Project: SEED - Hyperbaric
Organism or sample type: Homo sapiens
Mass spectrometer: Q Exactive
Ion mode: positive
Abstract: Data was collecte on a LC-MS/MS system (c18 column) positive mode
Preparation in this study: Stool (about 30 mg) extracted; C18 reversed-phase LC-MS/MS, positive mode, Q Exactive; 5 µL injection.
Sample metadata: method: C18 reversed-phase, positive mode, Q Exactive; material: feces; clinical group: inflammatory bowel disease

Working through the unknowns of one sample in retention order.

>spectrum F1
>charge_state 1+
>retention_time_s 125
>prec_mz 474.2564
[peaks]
70.065 17 = C4H8N+
72.081 23 = C4H10N+
74.061 3
84.045 7 = C4H6NO+
84.081 10 = C5H10N+
86.097 100 = C5H12N+
102.055 4 = C4H8NO2+
110.071 2
116.071 4
120.081 4 = C8H10N+
129.102 28 = C6H13N2O+
133.061 19 = C4H9N2O3+
136.076 4
157.097 10 = C7H13N2O2+
183.113 6 = C9H15N2O2+
187.108 4
201.123 34 = C9H17N2O3+
229.118 28 = C10H17N2O4+
229.154 4
244.093 5 = C9H14N3O5+
246.145 15 = C10H20N3O4+
286.139 13 = C12H20N3O5+ (C8H16N2O3 lost)
Interpretation: Ion formula probably C20H36N5O8+. (p = 0.50)

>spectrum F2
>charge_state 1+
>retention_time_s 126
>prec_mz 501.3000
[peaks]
70.065 100 = C4H8N+
72.081 33 = C4H10N+
74.060 11 = C3H8NO+
84.045 16 = C4H6NO+
84.081 30 = C5H10N+
86.097 58 = C5H12N+
101.071 17 = C4H9N2O+
118.086 10 = C5H12NO2+
127.086 50 = C6H11N2O+
129.102 34 = C6H13N2O+
155.081 53 = C7H11N2O2+
157.134 19 = C8H17N2O+
187.108 27 = C8H15N2O3+
189.087 9 = C7H13N2O4+
203.103 6 = C8H15N2O4+
217.118 13 = C9H17N2O4+
229.155 77 = C11H21N2O3+
241.129 21
258.156 6 = C10H20N5O3+
286.176 40 = C13H24N3O4+
299.172 6 = C13H23N4O4+
313.186 5 = C14H25N4O4+ (C8H16N2O3 lost)
Interpretation: Likely formula C22H40N6O7 ([M+H]+, ion C22H41N6O7+). This scan alone may not settle the call. (p = 0.82).
Ranked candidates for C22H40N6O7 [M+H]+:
- CCC(C)C(NC(=O)C(C)N)C(=O)NC(CCC(N)=O)C(=O)NC(C)C(=O)NC(C(=O)O)C(C)C 0.13
- CC(C)CC(NC(=O)C(C)N)C(=O)NC(CCC(N)=O)C(=O)NC(C)C(=O)NC(C(=O)O)C(C)C (in silico) 0.05
- not listed 0.82

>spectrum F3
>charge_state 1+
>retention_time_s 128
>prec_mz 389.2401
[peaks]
60.045 3
70.065 10 = C4H8N+
72.081 49 = C4H10N+
74.060 4
84.045 6 = C4H6NO+
84.081 14 = C5H10N+
86.097 100 = C5H12N+
87.100 5
102.055 4
116.071 4
120.081 4 = C8H10N+
129.102 14 = C6H13N2O+
130.086 5 = C6H12NO2+
131.082 8 = C5H11N2O2+
141.066 5 = C6H9N2O2+
147.113 4 = C6H15N2O2+
159.076 7 = C6H11N2O3+
185.165 17 = C10H21N2O+
187.144 3
231.170 10 = C11H23N2O3+ (C6H10N2O3 lost)
240.134 4 = C11H18N3O3+ (C6H15NO3 lost)
254.149 6 = C12H20N3O3+ (C5H13NO3 lost)
Interpretation: Likely formula C17H32N4O6 ([M+H]+, ion C17H33N4O6+). (p = 0.83)

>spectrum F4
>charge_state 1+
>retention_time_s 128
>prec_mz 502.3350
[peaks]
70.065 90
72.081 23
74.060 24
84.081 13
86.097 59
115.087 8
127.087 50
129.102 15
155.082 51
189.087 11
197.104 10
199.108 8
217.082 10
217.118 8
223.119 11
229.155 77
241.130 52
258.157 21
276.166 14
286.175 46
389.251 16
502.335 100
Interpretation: Fragments with one fitting formula: 155.082 C7H11N2O2+, 129.102 C6H13N2O+, 127.087 C6H11N2O+, 115.087 C5H11N2O+, 86.097 C5H12N+, 84.081 C5H10N+, 74.060 C3H8NO+, 72.081 C4H10N+, 70.065 C4H8N+. Commonly read as 86.097 (leucine or isoleucine immonium), 70.065 (proline immonium), though other structures fit. No confident formula. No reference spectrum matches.

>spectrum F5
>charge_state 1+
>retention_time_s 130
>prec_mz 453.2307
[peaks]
70.065 81 = C4H8N+
72.081 33 = C4H10N+
84.044 8 = C4H6NO+
84.081 37 = C5H10N+
86.097 100 = C5H12N+
104.053 10
110.071 13 = C5H8N3+
112.087 16 = C5H10N3+
120.081 23 = C8H10N+
129.102 27 = C6H13N2O+
136.076 23 = C8H10NO+
140.082 7 = C6H10N3O+
157.109 9 = C6H13N4O+
159.076 7 = C6H11N2O3+
173.129 13
187.108 15 = C8H15N2O3+
217.119 20 = C9H17N2O4+
218.123 19
243.127 16
306.157 12
353.179 7 = C14H26N4NaO5+ (C5H8O2 lost)
453.226 49
Interpretation: Ion formula probably C19H34N4NaO7+. Another ion of the same compound would help confirm this. (p = 0.61)

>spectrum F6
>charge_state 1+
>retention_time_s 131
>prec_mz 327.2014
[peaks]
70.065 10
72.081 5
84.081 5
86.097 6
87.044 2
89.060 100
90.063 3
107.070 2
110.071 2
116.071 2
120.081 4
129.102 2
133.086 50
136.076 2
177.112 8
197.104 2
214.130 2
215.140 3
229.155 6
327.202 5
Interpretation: Fragments with one fitting formula: 133.086 C6H13O3+, 89.060 C4H9O2+, 86.097 C5H12N+, 72.081 C4H10N+, 70.065 C4H8N+. Commonly read as 133.086 (polyethylene glycol unit), 89.060 (polyethylene glycol unit), though other structures fit. No confident formula. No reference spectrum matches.

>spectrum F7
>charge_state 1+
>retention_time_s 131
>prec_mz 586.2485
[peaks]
70.065 55 = C4H8N+
72.081 20 = C4H10N+
84.044 6 = C4H6NO+
84.081 19 = C5H10N+
86.096 100 = C5H12N+
110.071 5 = C5H8N3+
126.055 6 = C6H8NO2+
129.102 42 = C6H13N2O+
143.118 11 = C7H15N2O+
144.065 6 = C6H10NO3+
186.124 25 = C8H16N3O2+
203.102 23
204.088 6
245.186 34 = C12H25N2O3+
289.118 4 = C15H17N2O4+
324.190 20 = C14H27N3NaO4+
342.143 13 = C16H21N3NaO4+
413.182 4
457.206 18 = C21H30N4NaO6+ (C5H7NO3 lost)
515.209 6 = C23H32N4NaO8+ (C3H5NO lost)
568.234 5
586.248 45 = C26H37N5NaO9+ precursor
Interpretation: Likely formula C26H37N5O9 ([M+Na]+, ion C26H37N5NaO9+). Class: Polypeptides. Another ion of the same compound would help confirm this. (p = 0.90)

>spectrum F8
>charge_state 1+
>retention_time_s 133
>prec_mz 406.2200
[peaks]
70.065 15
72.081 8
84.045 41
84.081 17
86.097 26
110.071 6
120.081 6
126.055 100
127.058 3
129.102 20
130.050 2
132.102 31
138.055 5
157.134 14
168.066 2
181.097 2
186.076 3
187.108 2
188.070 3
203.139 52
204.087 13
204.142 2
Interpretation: Fragments with one fitting formula: 157.134 C8H17N2O+, 132.102 C6H14NO2+, 129.102 C6H13N2O+, 126.055 C6H8NO2+, 120.081 C8H10N+, 110.071 C5H8N3+, 86.097 C5H12N+, 84.081 C5H10N+, 84.045 C4H6NO+, 72.081 C4H10N+, 70.065 C4H8N+. Commonly read as 86.097 (leucine or isoleucine immonium), 84.081 (lysine or pipecolate immonium), 84.045 (glutamate or glutamine fragment), though other structures fit. No confident formula. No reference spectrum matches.

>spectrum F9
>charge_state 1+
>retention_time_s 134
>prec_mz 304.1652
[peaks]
70.065 6 = C4H8N+
72.081 49 = C4H10N+
84.081 5 = C5H10N+
86.097 9 = C5H12N+
98.060 4
110.071 3
116.071 9 = C5H10NO2+ (C11H12N2O lost)
127.086 3
130.065 19 = C9H8N+ (C7H14N2O3 lost)
132.081 28 = C9H10N+ (C7H12N2O3 lost)
144.081 41 = C10H10N+ (C6H12N2O3 lost)
146.060 3
146.118 4
159.092 100 = C10H11N2+ (C6H11NO3 lost)
160.095 5
170.060 23 = C11H8NO+ (C5H14N2O2 lost)
188.071 35 = C11H10NO2+ (C5H12N2O lost)
205.097 20 = C11H13N2O2+ (C5H9NO lost)
259.144 7 = C15H19N2O2+ (CH3NO lost)
287.139 57 = C16H19N2O3+ (NH3 lost)
288.142 6
304.165 9 = C16H22N3O3+ precursor
Interpretation: [M+H]+ of C16H21N3O3; probably Val-trp, CC(C)C(N)C(=O)NC(Cc1c[nH]c2ccccc12)C(=O)O or a near isomer. Class: Carboxylic acids and derivatives. (p = 0.74).
Ranked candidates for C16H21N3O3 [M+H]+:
- Val-trp, CC(C)C(N)C(=O)NC(Cc1c[nH]c2ccccc12)C(=O)O 0.74
- tryptophylvaline, CC(C)C(NC(=O)C(N)Cc1c[nH]c2ccccc12)C(=O)O 0.04
- 2-(2-aminopentanoylamino)-3-(1H-indol-3-yl)propanoic acid, CCCC(N)C(=O)NC(Cc1c[nH]c2ccccc12)C(=O)O 0.03
- not listed 0.19

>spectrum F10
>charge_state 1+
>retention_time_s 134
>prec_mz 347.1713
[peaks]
70.065 12 = C4H8N+
72.081 21 = C4H10N+
84.081 14 = C5H10N+
86.097 21 = C5H12N+
104.053 5
110.071 5 = C5H8N3+
115.087 24 = C5H11N2O+
120.081 6 = C8H10N+
129.102 8 = C6H13N2O+
136.076 4 = C8H10NO+
143.082 12 = C6H11N2O2+
146.060 14 = C9H8NO+
158.100 7
159.092 16 = C10H11N2+ (C7H12N2O4 lost)
188.071 100 = C11H10NO2+ (C6H13N3O2 lost)
189.074 6
203.122 14
205.097 46 = C11H13N2O2+ (C6H10N2O2 lost)
231.116 5
276.134 7 = C14H18N3O3+ (C3H5NO lost)
301.119 5 = C16H17N2O4+ (CH6N2 lost)
319.098 4
Interpretation: [M+H]+ of C17H22N4O4; probably CC(N)C(=O)NC(C)C(=O)NC(Cc1c[nH]c2ccccc12)C(=O)O or a near isomer. (p = 0.72).
Ranked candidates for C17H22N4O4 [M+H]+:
- CC(N)C(=O)NC(C)C(=O)NC(Cc1c[nH]c2ccccc12)C(=O)O 0.72
- not listed 0.28

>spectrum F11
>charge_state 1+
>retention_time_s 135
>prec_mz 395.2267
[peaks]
70.065 21 = C4H8N+
72.081 27 = C4H10N+
74.060 7 = C3H8NO+
84.045 7 = C4H6NO+
84.081 27 = C5H10N+
86.097 50 = C5H12N+
102.055 7 = C4H8NO2+
110.071 12 = C5H8N3+
116.071 11 = C5H10NO2+
118.086 7 = C5H12NO2+
120.081 20 = C8H10N+
121.084 5
129.102 19 = C6H13N2O+
136.076 8 = C8H10NO+
183.074 33 = C6H12N2NaO3+
186.091 8 = C12H12NO+
187.144 11 = C9H19N2O2+
216.101 6 = C13H14NO2+ (C4H18N3NaO3 lost)
233.165 5 = C14H21N2O+ (C3H11N2NaO4 lost)
282.142 69 = C11H21N3NaO4+ (C6H11NO lost)
296.158 5 = C12H23N3NaO4+ (C5H9NO lost)
395.226 100 = C17H32N4NaO5+ precursor
Interpretation: Ion formula probably C17H32N4NaO5+. (p = 0.64)

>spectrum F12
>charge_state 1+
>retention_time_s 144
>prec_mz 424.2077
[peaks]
70.065 8 = C4H8N+
72.081 7 = C4H10N+
84.045 14 = C4H6NO+
84.081 7 = C5H10N+
86.097 95 = C5H12N+
102.055 11 = C4H8NO2+
110.071 4
120.081 4 = C8H10N+
129.102 5 = C6H13N2O+
132.102 83 = C6H14NO2+
136.076 100 = C8H10NO+
137.079 4
153.066 3
202.086 17 = C12H12NO2+
220.097 8 = C12H14NO3+
247.108 61 = C13H15N2O3+ (C7H15NO4 lost)
248.111 4
265.118 51 = C13H17N2O4+ (C7H13NO3 lost)
266.121 3
275.103 9 = C14H15N2O4+ (C6H15NO3 lost)
293.113 7 = C14H17N2O5+ (C6H13NO2 lost)
295.165 6 = C15H23N2O4+ (C5H7NO3 lost)
Interpretation: Tentatively Glu-Leu-Tyr, CC(C)CC(NC(=O)C(N)CCC(=O)O)C(=O)NC(Cc1ccc(O)cc1)C(=O)O or a related isomer (C20H29N3O7, [M+H]+). Class: Polypeptides. (p = 0.52)

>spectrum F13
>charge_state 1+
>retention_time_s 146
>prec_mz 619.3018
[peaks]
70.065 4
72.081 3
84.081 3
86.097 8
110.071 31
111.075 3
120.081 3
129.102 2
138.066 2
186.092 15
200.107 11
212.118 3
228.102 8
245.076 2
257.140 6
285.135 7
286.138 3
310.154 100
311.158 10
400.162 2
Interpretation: Possibly a dimer of the ion at 310.154. Fragments with one fitting formula: 110.071 C5H8N3+, 86.097 C5H12N+. Commonly read as 110.071 (histidine immonium), though other structures fit. No confident formula. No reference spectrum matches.

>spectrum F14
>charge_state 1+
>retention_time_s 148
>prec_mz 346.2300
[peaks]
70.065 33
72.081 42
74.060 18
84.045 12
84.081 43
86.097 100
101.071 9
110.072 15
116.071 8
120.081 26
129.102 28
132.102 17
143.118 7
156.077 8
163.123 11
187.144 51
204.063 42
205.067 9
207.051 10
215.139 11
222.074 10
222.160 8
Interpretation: Fragments with one fitting formula: 163.123 C10H15N2+, 143.118 C7H15N2O+, 132.102 C6H14NO2+, 129.102 C6H13N2O+, 120.081 C8H10N+, 116.071 C5H10NO2+, 101.071 C4H9N2O+, 86.097 C5H12N+, 84.081 C5H10N+, 84.045 C4H6NO+, 74.060 C3H8NO+, 72.081 C4H10N+, 70.065 C4H8N+. Commonly read as 120.081 (phenylalanine immonium), 86.097 (leucine or isoleucine immonium), 84.081 (lysine or pipecolate immonium), though other structures fit. No confident formula. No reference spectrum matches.

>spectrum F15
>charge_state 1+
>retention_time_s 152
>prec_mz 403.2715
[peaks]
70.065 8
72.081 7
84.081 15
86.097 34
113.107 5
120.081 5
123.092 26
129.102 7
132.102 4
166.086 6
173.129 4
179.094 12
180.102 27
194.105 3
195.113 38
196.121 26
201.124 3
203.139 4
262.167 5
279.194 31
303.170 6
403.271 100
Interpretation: Fragments with one fitting formula: 173.129 C8H17N2O2+, 132.102 C6H14NO2+, 129.102 C6H13N2O+, 123.092 C7H11N2+, 120.081 C8H10N+, 113.107 C6H13N2+, 86.097 C5H12N+, 84.081 C5H10N+, 72.081 C4H10N+, 70.065 C4H8N+. Commonly read as 86.097 (leucine or isoleucine immonium), 84.081 (lysine or pipecolate immonium), 70.065 (proline immonium), though other structures fit. Ranked ion formulas (unconfirmed): C22H35N4O3+ (score 0.46, explains 100%). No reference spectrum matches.

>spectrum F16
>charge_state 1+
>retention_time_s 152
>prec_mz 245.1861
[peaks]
69.070 4
70.065 4 = C4H8N+ (C8H17NO3 lost)
72.081 6 = C4H10N+ (C8H15NO3 lost)
84.081 6 = C5H10N+ (C7H15NO3 lost)
86.097 100 = C5H12N+ (C7H13NO3 lost)
87.100 2
124.076 4
129.102 4 = C6H13N2O+ (C6H12O2 lost)
132.102 13 = C6H14NO2+ (C6H11NO lost)
152.071 50
200.074 3
245.186 5 = C12H25N2O3+ precursor
Interpretation: [M+H]+ of C12H24N2O3; probably H-Ile-Leu-OH, CCC(C)C(N)C(=O)NC(CC(C)C)C(=O)O or a near isomer. Class: Carboxylic acids and derivatives. (p = 0.75).
Ranked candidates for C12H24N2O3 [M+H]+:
- Leucylleucine, CC(C)CC(N)C(=O)NC(CC(C)C)C(=O)O 0.30
- H-Leu-Ile-OH, CCC(C)C(NC(=O)C(N)CC(C)C)C(=O)O 0.08
- H-Ile-Leu-OH, CCC(C)C(N)C(=O)NC(CC(C)C)C(=O)O 0.06
- Isoleucylisoleucine, CCC(C)C(N)C(=O)NC(C(=O)O)C(C)CC 0.04
- not listed 0.52

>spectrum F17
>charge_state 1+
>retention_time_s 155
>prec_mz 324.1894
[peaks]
70.065 8 = C4H8N+
72.081 9 = C4H10N+
84.081 8 = C5H10N+
86.097 12 = C5H12N+
98.021 3
120.081 6 = C8H10N+
126.091 4 = C7H12NO+ (C7H15N2NaO3 lost)
129.102 4 = C6H13N2O+ (C8H14NNaO3 lost)
154.084 10 = C6H13NNaO2+ (C8H14N2O2 lost)
163.087 13 = C9H11N2O+ (C5H16NNaO3 lost)
181.097 100 = C9H13N2O2+ (C5H14NNaO2 lost)
182.101 7
211.106 60 = C8H16N2NaO3+ (C6H11NO lost)
212.109 4
324.190 86 = C14H27N3NaO4+ precursor
Interpretation: Likely formula C14H27N3O4 ([M+Na]+, ion C14H27N3NaO4+). This scan alone may not settle the call. (p = 0.90)

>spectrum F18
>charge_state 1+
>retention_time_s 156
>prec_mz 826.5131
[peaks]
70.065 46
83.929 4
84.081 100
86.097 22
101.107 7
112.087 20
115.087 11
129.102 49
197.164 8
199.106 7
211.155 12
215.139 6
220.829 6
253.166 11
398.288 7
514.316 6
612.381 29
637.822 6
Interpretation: Fragments with one fitting formula: 129.102 C6H13N2O+, 115.087 C5H11N2O+, 112.087 C5H10N3+, 101.107 C5H13N2+, 86.097 C5H12N+, 84.081 C5H10N+, 70.065 C4H8N+. Commonly read as 86.097 (leucine or isoleucine immonium), 84.081 (lysine or pipecolate immonium), 70.065 (proline immonium), though other structures fit. No confident formula. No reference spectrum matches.

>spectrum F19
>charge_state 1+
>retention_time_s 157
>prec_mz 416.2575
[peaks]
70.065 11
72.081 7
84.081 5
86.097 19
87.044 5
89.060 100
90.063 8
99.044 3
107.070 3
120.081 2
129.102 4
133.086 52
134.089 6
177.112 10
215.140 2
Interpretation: Fragments with one fitting formula: 133.086 C6H13O3+, 89.060 C4H9O2+, 87.044 C4H7O2+, 86.097 C5H12N+, 84.081 C5H10N+, 72.081 C4H10N+, 70.065 C4H8N+. Commonly read as 133.086 (polyethylene glycol unit), 89.060 (polyethylene glycol unit), 86.097 (leucine or isoleucine immonium), though other structures fit. Ranked ion formulas (unconfirmed): C20H38N3O4S+ (score 0.21, explains 88%). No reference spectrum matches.

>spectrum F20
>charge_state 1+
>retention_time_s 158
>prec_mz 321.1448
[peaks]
70.065 43 = C4H8N+
72.081 21 = C4H10N+
84.081 25 = C5H10N+
86.097 71 = C5H12N+
98.096 18 = C6H12N+
110.071 5
114.091 8 = C6H12NO+
120.081 36 = C8H10N+
122.060 35 = C7H8NO+ (C9H13NO4 lost)
124.076 9 = C7H10NO+ (C9H11NO4 lost)
129.103 9 = C6H13N2O+ (C10H8O4 lost)
136.076 83 = C8H10NO+ (C8H11NO4 lost)
138.091 8 = C8H12NO+ (C8H9NO4 lost)
150.055 39 = C8H8NO2+ (C8H13NO3 lost)
157.134 16 = C8H17N2O+ (C8H4O4 lost)
164.071 100 = C9H10NO2+ (C7H11NO3 lost)
168.066 11 = C8H10NO3+ (C8H11NO2 lost)
182.081 77 = C9H12NO3+ (C7H9NO2 lost)
184.098 6 = C9H14NO3+ (C7H7NO2 lost)
196.097 6 = C10H14NO3+ (C6H7NO2 lost)
302.149 23
303.152 6
Interpretation: Ion formula probably C16H21N2O5+. The call may need more than this one scan. (p = 0.60)

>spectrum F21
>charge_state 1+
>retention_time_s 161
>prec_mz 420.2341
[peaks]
56.050 5 = C3H6N+
70.065 32 = C4H8N+
72.081 100 = C4H10N+
73.084 5
74.060 6 = C3H8NO+
84.045 39 = C4H6NO+
84.081 22 = C5H10N+
86.097 82 = C5H12N+
87.100 7
104.053 8
110.071 10 = C5H8N3+
120.081 14 = C8H10N+
126.055 88 = C6H8NO2+
129.102 21 = C6H13N2O+
143.118 7 = C7H15N2O+
150.059 8
159.092 12 = C10H11N2+
199.181 7 = C11H23N2O+
204.087 6 = C8H14NO5+
217.155 64 = C10H21N2O3+
255.149 5 = C16H19N2O+ (C2H15NO7 lost)
272.176 12 = C16H22N3O+ (C2H12O7 lost)
Interpretation: Ion formula probably C18H34N3O8+. (p = 0.52)

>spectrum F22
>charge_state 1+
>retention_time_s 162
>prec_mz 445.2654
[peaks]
70.065 24 = C4H8N+
72.081 53 = C4H10N+
84.045 6 = C4H6NO+
84.081 13 = C5H10N+
86.097 100 = C5H12N+
102.055 9 = C4H8NO2+
120.081 8 = C8H10N+
129.102 18 = C6H13N2O+
132.102 8 = C6H14NO2+
136.076 7 = C8H10NO+
143.082 5 = C6H11N2O2+
143.118 5 = C7H15N2O+
155.082 6 = C7H11N2O2+
157.133 6 = C8H17N2O+
173.092 15 = C7H13N2O3+
186.123 7 = C8H16N3O2+
187.108 4 = C8H15N2O3+
199.181 5 = C11H23N2O+
201.087 19 = C8H13N2O4+
214.119 6 = C9H16N3O3+
231.171 4 = C11H23N2O3+
245.186 11 = C12H25N2O3+
Interpretation: Likely formula C20H36N4O7 ([M+H]+, ion C20H37N4O7+). (p = 0.90).
Ranked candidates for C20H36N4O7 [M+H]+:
- CCC(C)C(NC(=O)C(C)NC(=O)C(CCC(=O)O)NC(=O)C(N)CC(C)C)C(=O)O (in silico) 0.10
- not listed 0.90
